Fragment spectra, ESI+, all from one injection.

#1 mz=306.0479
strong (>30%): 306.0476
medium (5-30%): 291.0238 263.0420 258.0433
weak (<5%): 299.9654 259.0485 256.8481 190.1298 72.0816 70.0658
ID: Precursor loses HNCO to 263.0420. Fragments with one fitting formula: 72.0816 C4H10N+, 70.0658 C4H8N+. It comes off at 2.2 min.

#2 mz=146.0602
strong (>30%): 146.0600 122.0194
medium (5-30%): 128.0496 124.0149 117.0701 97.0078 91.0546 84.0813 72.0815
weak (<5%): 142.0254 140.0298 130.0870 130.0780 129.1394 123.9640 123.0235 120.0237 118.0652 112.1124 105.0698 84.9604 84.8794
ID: The ion is C9H8NO+. Much of the strong signal is not assigned to this ion. It comes off at 2.2 min.

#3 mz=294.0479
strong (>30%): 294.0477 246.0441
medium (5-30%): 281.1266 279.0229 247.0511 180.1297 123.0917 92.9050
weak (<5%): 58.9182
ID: Precursor loses CH4S to 246.0441. It comes off at 2.3 min.

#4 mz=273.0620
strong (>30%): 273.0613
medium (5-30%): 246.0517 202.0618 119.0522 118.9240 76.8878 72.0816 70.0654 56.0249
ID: Tentative composition C12H9N4O4+. This scan alone may not settle the call. It comes off at 2.3 min.

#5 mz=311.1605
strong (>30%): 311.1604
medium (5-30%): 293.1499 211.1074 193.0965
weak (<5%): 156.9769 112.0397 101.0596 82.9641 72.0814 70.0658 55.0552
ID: Tentative composition C15H23N2O5+. (p = 0.68). It comes off at 2.3 min.
Peaks: m/z 55.0552 C4H7+; m/z 70.0658 C4H8N+; m/z 72.0814 C4H10N+; m/z 101.0596 C5H9O2+; m/z 112.0397 C5H6NO2+; m/z 193.0965 C10H13N2O2+; m/z 211.1074 C10H15N2O3+; m/z 293.1499 C15H21N2O4+; m/z 311.1604 C15H23N2O5+ (precursor)
Candidates for C15H22N2O5 [M+H]+, with the chance of each: 5-[[3-(4-carboxybutoxy)-2-pyridinyl]amino]pentanoic acid, O=C(O)CCCCNc1ncccc1OCCCCC(=O)O 31%; O=C(O)CCCCN(CCCCC(=O)O)c1ncccc1O (in silico) 3%; other 66%

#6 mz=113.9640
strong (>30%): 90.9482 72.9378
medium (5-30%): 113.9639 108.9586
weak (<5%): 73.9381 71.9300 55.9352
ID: Reads as iron adduct ion (FeC2H4NO+). (p = 0.97). It comes off at 2.3 min.

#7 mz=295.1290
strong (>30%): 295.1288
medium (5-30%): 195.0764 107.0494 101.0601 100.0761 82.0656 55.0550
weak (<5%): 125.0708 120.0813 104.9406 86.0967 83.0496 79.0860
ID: Tentative composition C14H19N2O5+. (p = 0.69). It comes off at 2.3 min.
Peaks: m/z 55.0550 C4H7+; m/z 82.0656 C5H8N+; m/z 83.0496 C5H7O+; m/z 86.0967 C5H12N+; m/z 100.0761 C5H10NO+; m/z 101.0601 C5H9O2+; m/z 107.0494 C7H7O+; m/z 120.0813 C8H10N+; m/z 125.0708 C6H9N2O+; m/z 195.0764 C9H11N2O3+; m/z 295.1288 C14H19N2O5+ (precursor)

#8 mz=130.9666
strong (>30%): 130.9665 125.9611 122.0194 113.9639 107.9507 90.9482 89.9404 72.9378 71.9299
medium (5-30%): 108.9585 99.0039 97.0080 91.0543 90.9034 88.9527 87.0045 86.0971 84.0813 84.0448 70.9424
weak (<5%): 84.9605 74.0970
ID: Likely inorganic or metal-containing ion. (p = 0.80). It comes off at 2.3 min.

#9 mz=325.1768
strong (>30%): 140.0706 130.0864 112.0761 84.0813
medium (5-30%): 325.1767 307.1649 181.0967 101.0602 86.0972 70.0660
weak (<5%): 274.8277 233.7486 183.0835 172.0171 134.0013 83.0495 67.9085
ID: Tentative composition C16H25N2O5+. (p = 0.63). It comes off at 2.4 min.
Peaks: m/z 70.0660 C4H8N+; m/z 83.0495 C5H7O+; m/z 84.0813 C5H10N+; m/z 86.0972 C5H12N+; m/z 101.0602 C5H9O2+; m/z 112.0761 C6H10NO+; m/z 130.0864 C6H12NO2+; m/z 140.0706 C7H10NO2+; m/z 181.0967 C9H13N2O2+; m/z 307.1649 C16H23N2O4+; m/z 325.1767 C16H25N2O5+ (precursor)

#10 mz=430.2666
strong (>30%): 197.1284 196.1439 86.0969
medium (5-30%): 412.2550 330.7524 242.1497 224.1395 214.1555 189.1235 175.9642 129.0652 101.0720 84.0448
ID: C19H36N5O6+; most likely C19H35N5O6 as [M+H]+. No structure assigned. (p = 0.90). It comes off at 2.4 min.
Peaks: m/z 84.0448 C4H6NO+; m/z 86.0969 C5H12N+; m/z 101.0720 C4H9N2O+; m/z 129.0652 C5H9N2O2+; m/z 189.1235 C8H17N2O3+; m/z 196.1439 C10H18N3O+; m/z 197.1284 C10H17N2O2+; m/z 214.1555 C10H20N3O2+; m/z 224.1395 C11H18N3O2+; m/z 242.1497 C11H20N3O3+; m/z 412.2550 C19H34N5O5+
Candidates for C19H35N5O6 [M+H]+, with the chance of each: CC(C)CC(NC(=O)C(N)CCC(N)=O)C(=O)NC(CC(C)C)C(=O)NCC(=O)O 17%; other 83%

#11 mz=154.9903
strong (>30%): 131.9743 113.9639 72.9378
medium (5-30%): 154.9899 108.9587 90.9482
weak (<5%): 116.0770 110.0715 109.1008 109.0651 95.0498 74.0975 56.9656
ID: Likely inorganic or metal-containing ion. (p = 0.80). It comes off at 2.5 min.

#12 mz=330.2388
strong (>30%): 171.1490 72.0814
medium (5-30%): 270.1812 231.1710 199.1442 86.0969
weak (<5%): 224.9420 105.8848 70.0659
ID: C16H32N3O4+; most likely C16H31N3O4 as [M+H]+. No structure assigned. (p = 0.98). It comes off at 2.5 min.
Peaks: m/z 72.0814 C4H10N+; m/z 86.0969 C5H12N+; m/z 171.1490 C9H19N2O+; m/z 199.1442 C10H19N2O2+; m/z 231.1710 C11H23N2O3+; m/z 270.1812 C13H24N3O3+
Candidates for C16H31N3O4 [M+H]+, with the chance of each: Val-Val-Leu, CC(C)CC(NC(=O)C(NC(=O)C(N)C(C)C)C(C)C)C(=O)O 29%; Val-Val-Ile, CCC(C)C(NC(=O)C(NC(=O)C(N)C(C)C)C(C)C)C(=O)O 18%; other 53%

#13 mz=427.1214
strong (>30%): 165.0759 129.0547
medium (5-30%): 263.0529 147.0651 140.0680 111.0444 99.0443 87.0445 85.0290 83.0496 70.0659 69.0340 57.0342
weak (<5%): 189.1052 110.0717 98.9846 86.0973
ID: Fragments with one fitting formula: 129.0547 C6H9O3+, 111.0444 C6H7O2+, 99.0443 C5H7O2+, 87.0445 C4H7O2+, 85.0290 C4H5O2+, 83.0496 C5H7O+, 70.0659 C4H8N+, 69.0340 C4H5O+, 57.0342 C3H5O+. It comes off at 2.6 min.

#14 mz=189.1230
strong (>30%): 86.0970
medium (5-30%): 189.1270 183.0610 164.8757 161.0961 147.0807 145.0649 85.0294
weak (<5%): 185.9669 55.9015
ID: C8H17N2O3+; most likely C8H16N2O3 as [M+H]+. No structure assigned. (p = 0.89). It comes off at 2.6 min.
Peaks: m/z 85.0294 C4H5O2+; m/z 86.0970 C5H12N+
Candidates for C8H16N2O3 [M+H]+, with the chance of each: CCCNC(C)C(=O)NCC(=O)O (in silico) 11%; Gly-Leu, CC(C)CC(NC(=O)CN)C(=O)O 4%; Gly-Ile, CCC(C)C(NC(=O)CN)C(=O)O 3%; other 82%

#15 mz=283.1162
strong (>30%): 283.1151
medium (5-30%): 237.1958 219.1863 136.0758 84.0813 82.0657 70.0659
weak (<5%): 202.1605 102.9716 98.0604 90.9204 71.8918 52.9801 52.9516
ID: Fragments with one fitting formula: 136.0758 C8H10NO+, 98.0604 C5H8NO+, 84.0813 C5H10N+, 82.0657 C5H8N+, 70.0659 C4H8N+. It comes off at 2.6 min.

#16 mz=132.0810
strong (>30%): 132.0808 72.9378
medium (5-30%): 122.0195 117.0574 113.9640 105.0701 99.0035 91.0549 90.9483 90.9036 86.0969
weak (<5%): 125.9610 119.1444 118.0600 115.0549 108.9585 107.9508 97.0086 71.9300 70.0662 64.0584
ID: Tentative composition C9H10N+. Much of the strong signal is not assigned to this ion. It comes off at 2.6 min.

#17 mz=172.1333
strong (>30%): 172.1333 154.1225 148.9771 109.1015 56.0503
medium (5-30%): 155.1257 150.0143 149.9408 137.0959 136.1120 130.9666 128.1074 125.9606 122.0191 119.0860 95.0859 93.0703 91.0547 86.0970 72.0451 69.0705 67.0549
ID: Tentatively gabapentin, NCC1(CC(=O)O)CCCCC1 (C9H17NO2, [M+H]+). (p = 0.70). It comes off at 2.6 min.
Peaks: m/z 56.0503 C3H6N+; m/z 67.0549 C5H7+; m/z 69.0705 C5H9+; m/z 72.0451 C3H6NO+; m/z 86.0970 C5H12N+; m/z 91.0547 C7H7+; m/z 93.0703 C7H9+; m/z 95.0859 C7H11+; m/z 109.1015 C8H13+; m/z 119.0860 C9H11+; m/z 128.1074 C7H14NO+; m/z 136.1120 C9H14N+; m/z 137.0959 C9H13O+; m/z 154.1225 C9H16NO+; m/z 172.1333 C9H18NO2+ (precursor)
Candidates for C9H17NO2 [M+H]+, with the chance of each: gabapentin, NCC1(CC(=O)O)CCCCC1 70%; other 30%

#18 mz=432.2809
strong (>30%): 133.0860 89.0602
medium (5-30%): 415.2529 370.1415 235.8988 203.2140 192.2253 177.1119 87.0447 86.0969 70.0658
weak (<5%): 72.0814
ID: [M+NH4]+ of C18H38O10, probably Nonaethylene glycol, OCCOCCOCCOCCOCCOCCOCCOCCOCCO. (p = 0.86). It comes off at 2.6 min.
Peaks: m/z 87.0447 C4H7O2+; m/z 89.0602 C4H9O2+; m/z 133.0860 C6H13O3+; m/z 177.1119 C8H17O4+; m/z 415.2529 C18H39O10+
Candidates for C18H38O10 [M+NH4]+, with the chance of each: Nonaethylene glycol, OCCOCCOCCOCCOCCOCCOCCOCCOCCO 86%; other 14%

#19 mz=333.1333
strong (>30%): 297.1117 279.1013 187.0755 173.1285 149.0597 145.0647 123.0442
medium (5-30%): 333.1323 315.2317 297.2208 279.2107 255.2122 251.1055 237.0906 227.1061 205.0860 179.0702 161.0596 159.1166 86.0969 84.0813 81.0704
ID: Precursor loses 2 H2O to 297.1117, 3 H2O to 279.1013, C6H10O4 to 187.0755. Fragments with one fitting formula: 159.1166 C12H15+, 123.0442 C7H7O2+, 86.0969 C5H12N+, 84.0813 C5H10N+, 81.0704 C6H9+. It comes off at 2.6 min.

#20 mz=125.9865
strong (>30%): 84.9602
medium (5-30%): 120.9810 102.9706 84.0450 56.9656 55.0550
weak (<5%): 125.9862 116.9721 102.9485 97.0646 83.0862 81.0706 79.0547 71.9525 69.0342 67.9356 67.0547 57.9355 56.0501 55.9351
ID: Reads as calcium adduct ion (CaC3H4NO2+). (p = 0.65). It comes off at 2.7 min.

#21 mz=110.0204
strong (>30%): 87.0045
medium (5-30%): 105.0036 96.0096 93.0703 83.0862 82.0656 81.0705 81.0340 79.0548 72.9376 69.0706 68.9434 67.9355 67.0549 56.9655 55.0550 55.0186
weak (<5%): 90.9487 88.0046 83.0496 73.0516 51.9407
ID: Reads as magnesium adduct ion (MgC2H4N3O+). This scan alone may not settle the call. (p = 0.90). It comes off at 2.7 min.

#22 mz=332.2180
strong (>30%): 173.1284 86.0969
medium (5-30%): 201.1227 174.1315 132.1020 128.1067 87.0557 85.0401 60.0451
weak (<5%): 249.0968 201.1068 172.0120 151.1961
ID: Tentatively Ser-Ile-Leu, CCC(C)C(NC(=O)C(N)CO)C(=O)NC(CC(C)C)C(=O)O or a related isomer (C15H29N3O5, [M+H]+). (p = 0.51). It comes off at 2.7 min.
Peaks: m/z 60.0451 C2H6NO+; m/z 85.0401 C3H5N2O+; m/z 86.0969 C5H12N+; m/z 87.0557 C3H7N2O+; m/z 128.1067 C7H14NO+; m/z 132.1020 C6H14NO2+; m/z 173.1284 C8H17N2O2+; m/z 201.1227 C9H17N2O3+
Candidates for C15H29N3O5 [M+H]+, with the chance of each: Ser-Ile-Ile, CCC(C)C(NC(=O)C(NC(=O)C(N)CO)C(C)CC)C(=O)O 16%; Ser-Ile-Leu, CCC(C)C(NC(=O)C(N)CO)C(=O)NC(CC(C)C)C(=O)O 10%; Ser-Leu-Leu, CC(C)CC(NC(=O)C(CC(C)C)NC(=O)C(N)CO)C(=O)O 4%; Ser-Leu-Ile, CCC(C)C(NC(=O)C(CC(C)C)NC(=O)C(N)CO)C(=O)O 4%; other 66%

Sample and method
Organism: Rattus norvegicus
Mass spectrometer: Q Exactive
This injection: latitude and longitude as deposited: 42.06 N, 87.67 W; material: feces; method: C18 reverse phase, positive mode, Q Exactive; time: time point 3; strain: Sprague Dawley; treatment: control diet; sleep: sleep deprivation; extract: methanol-water methanol-water (1:1)
Dataset: ONR Primary - Stool and Plasma
Keywords: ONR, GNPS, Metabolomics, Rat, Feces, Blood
